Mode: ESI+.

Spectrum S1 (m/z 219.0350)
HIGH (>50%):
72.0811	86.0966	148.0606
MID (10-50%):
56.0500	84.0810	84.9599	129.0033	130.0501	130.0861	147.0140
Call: Low-mass fragments fit 148.0606 C5H10NO4+. It comes off at 0.3 min.

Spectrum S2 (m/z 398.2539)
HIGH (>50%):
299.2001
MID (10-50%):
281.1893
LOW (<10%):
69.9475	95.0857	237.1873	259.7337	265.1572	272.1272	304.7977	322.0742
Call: Ion formula probably C21H36NO6+. It comes off at 3.4 min.
Candidates for C21H32O6 [M+NH4]+, with the chance of each: 0.17 CC12CCC(O)CC1CCC1C2C(=O)CC2(C)C1CCC2(O)C(O)C(=O)O | 0.05 CC12CCC(=O)CC1CCC1C3CC(O)C(C(O)C(=O)O)C3(C)CC(O)C12 | 0.78 not listed
Peaks: 95.0857: C7H11+ | 281.1893: C20H25O+ | 299.2001: C20H27O2+

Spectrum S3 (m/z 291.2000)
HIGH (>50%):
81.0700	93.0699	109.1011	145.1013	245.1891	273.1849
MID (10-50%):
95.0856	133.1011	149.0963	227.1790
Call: Low-mass fragments fit 81.0700 C6H9+. It comes off at 4.1 min.

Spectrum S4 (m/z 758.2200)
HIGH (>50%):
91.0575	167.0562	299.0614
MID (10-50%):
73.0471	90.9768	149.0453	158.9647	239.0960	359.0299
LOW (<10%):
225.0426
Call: Reads as siloxane background ion. It comes off at 9.7 min.

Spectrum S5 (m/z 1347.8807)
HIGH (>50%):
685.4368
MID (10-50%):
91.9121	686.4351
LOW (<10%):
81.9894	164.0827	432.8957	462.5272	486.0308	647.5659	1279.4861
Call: Ion formula C84H126NaO8P2+; adduct and structure open. This ion alone may not settle the call. Some main peaks are unassigned, so the spectrum may be mixed. It comes off at 10.6 min.

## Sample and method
Organism or sample type: Rattus norvegicus
MS platform: Q Exactive
Preparation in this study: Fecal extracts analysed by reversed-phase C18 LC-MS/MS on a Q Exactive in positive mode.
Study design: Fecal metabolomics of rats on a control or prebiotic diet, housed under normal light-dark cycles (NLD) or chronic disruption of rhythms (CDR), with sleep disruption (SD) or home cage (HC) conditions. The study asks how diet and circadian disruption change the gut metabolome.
Run details: setting: chronic disruption of rhythms; material: feces; treatment: control diet
Data set: ONR Primary - Rat - fecal
Keywords: ONR, Stool, metabolomics, sleep, GNPS
